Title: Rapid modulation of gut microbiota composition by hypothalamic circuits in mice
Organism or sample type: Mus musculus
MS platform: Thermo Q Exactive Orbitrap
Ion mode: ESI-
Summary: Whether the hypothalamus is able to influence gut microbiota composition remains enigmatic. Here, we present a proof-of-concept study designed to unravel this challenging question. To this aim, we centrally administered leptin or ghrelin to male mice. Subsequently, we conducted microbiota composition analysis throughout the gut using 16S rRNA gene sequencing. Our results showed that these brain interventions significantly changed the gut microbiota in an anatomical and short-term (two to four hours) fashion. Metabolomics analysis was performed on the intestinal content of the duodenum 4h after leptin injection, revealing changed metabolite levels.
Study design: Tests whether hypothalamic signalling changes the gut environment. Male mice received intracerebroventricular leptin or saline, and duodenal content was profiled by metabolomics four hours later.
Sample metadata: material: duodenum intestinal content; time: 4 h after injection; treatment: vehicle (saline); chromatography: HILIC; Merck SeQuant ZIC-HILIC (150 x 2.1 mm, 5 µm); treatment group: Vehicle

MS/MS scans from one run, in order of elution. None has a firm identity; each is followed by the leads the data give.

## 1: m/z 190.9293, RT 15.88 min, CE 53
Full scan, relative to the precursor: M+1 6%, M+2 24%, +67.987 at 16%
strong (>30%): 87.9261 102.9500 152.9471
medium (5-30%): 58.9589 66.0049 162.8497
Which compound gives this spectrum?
Reads as inorganic or metal-containing ion. This scan alone may not settle the call. Confidence 0.78.

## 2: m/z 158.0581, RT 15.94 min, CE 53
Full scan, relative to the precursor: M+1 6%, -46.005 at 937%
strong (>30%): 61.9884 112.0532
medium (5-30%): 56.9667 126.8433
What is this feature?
Mass differences fit CH2O2 to 112.0532. Ion formula probably C3H13NO4P-. This scan alone may not settle the call.

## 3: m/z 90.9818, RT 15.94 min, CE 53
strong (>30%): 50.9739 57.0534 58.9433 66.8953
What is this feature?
Reads as inorganic or metal-containing ion. Confidence 0.65. The spectrum may be mixed.

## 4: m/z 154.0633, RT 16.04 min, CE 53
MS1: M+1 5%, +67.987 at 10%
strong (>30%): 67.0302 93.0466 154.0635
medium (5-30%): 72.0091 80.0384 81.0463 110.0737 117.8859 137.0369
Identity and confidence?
Mass differences fit NH3 to 137.0369, CO2 to 110.0737. Small ions: 81.0463 C4H5N2-, 72.0091 C2H2NO2-, 67.0302 C3H3N2-.

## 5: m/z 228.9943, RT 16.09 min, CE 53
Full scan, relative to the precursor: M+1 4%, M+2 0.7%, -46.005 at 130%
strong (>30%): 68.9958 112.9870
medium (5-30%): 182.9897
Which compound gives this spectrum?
Assigned ions: 182.9897 C3HF6O2-, 68.9958 CF3-. Ion formula C4H3F6O4-; adduct and structure open. Likely class: Organooxygen compounds. Confidence 0.99.

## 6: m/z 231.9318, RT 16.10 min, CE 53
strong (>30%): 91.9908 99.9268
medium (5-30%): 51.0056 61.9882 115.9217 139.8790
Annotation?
Reads as inorganic or metal-containing ion. This scan alone may not settle the call. Confidence 0.78.

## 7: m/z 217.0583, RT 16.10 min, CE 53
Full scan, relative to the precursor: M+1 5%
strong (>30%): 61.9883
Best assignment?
Ranked ion formulas (unconfirmed): C6H9N4O5- (62% of fragment height).

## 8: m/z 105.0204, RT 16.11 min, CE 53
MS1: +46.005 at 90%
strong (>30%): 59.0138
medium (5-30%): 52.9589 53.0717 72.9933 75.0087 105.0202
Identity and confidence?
Mass differences fit CH4O to 72.9933. Small ions: 75.0087 C2H3O3-, 72.9933 C2HO3-, 59.0138 C2H3O2-.
